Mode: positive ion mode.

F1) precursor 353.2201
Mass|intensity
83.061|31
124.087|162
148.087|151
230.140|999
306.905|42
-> Small ions: 148.087 C8H10N3+, 124.087 C6H10N3+. Formula: undetermined. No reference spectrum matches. Retention time: 7.8 min.

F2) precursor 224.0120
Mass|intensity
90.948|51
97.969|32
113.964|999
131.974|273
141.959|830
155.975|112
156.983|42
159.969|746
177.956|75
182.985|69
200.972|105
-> Likely inorganic or metal-containing ion. (p = 0.80). Retention time: 7.9 min.

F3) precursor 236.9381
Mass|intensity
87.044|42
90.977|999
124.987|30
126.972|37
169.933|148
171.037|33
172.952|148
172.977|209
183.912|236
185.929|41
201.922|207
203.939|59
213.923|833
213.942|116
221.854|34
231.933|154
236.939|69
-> Likely inorganic or metal-containing ion. (p = 0.80). Retention time: 8.3 min.

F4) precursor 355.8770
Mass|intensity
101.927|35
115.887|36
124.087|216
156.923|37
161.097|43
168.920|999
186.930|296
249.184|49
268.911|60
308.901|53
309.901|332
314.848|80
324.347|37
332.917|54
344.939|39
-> Likely inorganic or metal-containing ion. (p = 0.80). Retention time: 8.0 min.

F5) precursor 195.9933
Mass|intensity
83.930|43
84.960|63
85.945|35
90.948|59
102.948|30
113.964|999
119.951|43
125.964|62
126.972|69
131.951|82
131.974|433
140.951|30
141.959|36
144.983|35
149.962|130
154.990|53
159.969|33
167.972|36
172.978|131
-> Likely inorganic or metal-containing ion. (p = 0.80). Retention time: 7.9 min.

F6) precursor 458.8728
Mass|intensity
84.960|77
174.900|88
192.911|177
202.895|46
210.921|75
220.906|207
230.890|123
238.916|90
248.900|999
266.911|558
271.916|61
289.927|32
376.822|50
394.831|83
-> Likely inorganic or metal-containing ion. (p = 0.80). Retention time: 7.8 min.

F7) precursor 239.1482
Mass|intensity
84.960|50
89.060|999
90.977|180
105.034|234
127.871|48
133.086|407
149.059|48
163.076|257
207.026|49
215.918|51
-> Likely pentaethylene glycol, OCCOCCOCCOCCOCCO or a close isomer (C10H22O6, [M+H]+). Likely class: Organooxygen compounds. (p = 0.76). Retention time: 8.3 min.
Ranked candidates for C10H22O6 [M+H]+: 0.36 pentaethylene glycol, OCCOCCOCCOCCOCCO | 0.64 other
Annotated peaks: m/z 89.060 C4H9O2+ | m/z 105.034 C7H5O+ | m/z 133.086 C6H13O3+

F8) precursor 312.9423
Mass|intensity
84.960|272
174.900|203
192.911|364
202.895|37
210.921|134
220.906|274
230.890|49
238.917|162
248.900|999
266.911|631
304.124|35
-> Likely inorganic or metal-containing ion. (p = 0.80). Retention time: 8.9 min.

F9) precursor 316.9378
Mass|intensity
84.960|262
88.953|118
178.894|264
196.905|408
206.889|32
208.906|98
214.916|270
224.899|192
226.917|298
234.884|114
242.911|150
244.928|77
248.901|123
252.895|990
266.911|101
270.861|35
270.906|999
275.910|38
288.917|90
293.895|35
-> Likely inorganic or metal-containing ion. (p = 0.80). Retention time: 7.8 min.

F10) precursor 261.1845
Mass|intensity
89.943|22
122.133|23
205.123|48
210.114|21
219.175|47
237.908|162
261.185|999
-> Tentative composition C17H25O2+. Retention time: 9.0 min.

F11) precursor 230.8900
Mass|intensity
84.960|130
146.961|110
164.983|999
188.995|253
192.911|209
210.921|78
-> Likely inorganic or metal-containing ion. This scan alone may not settle the call. (p = 0.78). Retention time: 8.1 min.

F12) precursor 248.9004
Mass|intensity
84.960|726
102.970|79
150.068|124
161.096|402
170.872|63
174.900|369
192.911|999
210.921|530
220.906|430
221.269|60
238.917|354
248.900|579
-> Likely inorganic or metal-containing ion. (p = 0.80). Retention time: 8.3 min.

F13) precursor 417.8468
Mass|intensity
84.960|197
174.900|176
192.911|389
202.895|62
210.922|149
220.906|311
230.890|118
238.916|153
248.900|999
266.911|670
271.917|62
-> Likely inorganic or metal-containing ion. (p = 0.80). Retention time: 7.9 min.

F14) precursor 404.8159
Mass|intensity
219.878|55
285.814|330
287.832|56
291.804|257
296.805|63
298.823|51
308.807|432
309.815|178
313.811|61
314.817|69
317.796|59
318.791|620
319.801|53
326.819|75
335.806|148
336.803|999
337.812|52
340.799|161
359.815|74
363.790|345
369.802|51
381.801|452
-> Likely inorganic or metal-containing ion. (p = 0.80). Retention time: 7.9 min.

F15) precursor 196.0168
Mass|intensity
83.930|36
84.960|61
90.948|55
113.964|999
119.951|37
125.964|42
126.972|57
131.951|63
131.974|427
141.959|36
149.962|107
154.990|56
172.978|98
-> Likely inorganic or metal-containing ion. (p = 0.80). Retention time: 7.9 min.

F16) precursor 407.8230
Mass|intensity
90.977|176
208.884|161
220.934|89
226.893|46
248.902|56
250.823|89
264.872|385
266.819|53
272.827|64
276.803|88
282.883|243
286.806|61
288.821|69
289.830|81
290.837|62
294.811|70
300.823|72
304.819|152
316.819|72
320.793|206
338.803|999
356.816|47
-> Likely inorganic or metal-containing ion. (p = 0.80). Retention time: 7.9 min.

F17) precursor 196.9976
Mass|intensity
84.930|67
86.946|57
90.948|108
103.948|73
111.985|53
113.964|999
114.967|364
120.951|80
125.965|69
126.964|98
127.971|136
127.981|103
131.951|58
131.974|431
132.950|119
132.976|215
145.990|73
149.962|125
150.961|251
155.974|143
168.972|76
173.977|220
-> Likely inorganic or metal-containing ion. (p = 0.80). Retention time: 7.9 min.

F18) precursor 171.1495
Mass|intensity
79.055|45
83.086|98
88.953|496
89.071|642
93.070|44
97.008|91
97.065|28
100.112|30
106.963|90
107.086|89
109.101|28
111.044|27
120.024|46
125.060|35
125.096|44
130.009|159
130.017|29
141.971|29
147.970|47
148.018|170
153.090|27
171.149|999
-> Ion C9H19N2O+, likely [M+H]+ of C9H18N2O; structure open. Retention time: 8.5 min.

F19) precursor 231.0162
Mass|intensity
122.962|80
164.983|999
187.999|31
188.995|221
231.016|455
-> Likely inorganic or metal-containing ion. (p = 0.80). Retention time: 9.0 min.

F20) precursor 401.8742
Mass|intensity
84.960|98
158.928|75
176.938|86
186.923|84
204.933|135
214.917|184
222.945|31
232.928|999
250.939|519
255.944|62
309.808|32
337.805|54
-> Likely inorganic or metal-containing ion. (p = 0.80). Retention time: 7.9 min.

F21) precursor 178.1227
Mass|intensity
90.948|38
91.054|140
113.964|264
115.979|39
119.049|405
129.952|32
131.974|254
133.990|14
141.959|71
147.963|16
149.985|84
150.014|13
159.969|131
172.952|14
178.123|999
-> Composition C11H16NO+; not identified further. Retention time: 8.4 min.

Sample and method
Sample origin: Amycolatopsis
Mass spectrometer: Q-Exactive
Study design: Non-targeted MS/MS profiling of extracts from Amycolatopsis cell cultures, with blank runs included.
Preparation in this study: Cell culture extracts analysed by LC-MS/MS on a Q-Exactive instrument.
Material: cell culture extract
Method: Q-Exactive LC-MS/MS
Project: Amycolatopsis Extracts
Keywords: Amycolatopsis, LC-MS/MS, extracts
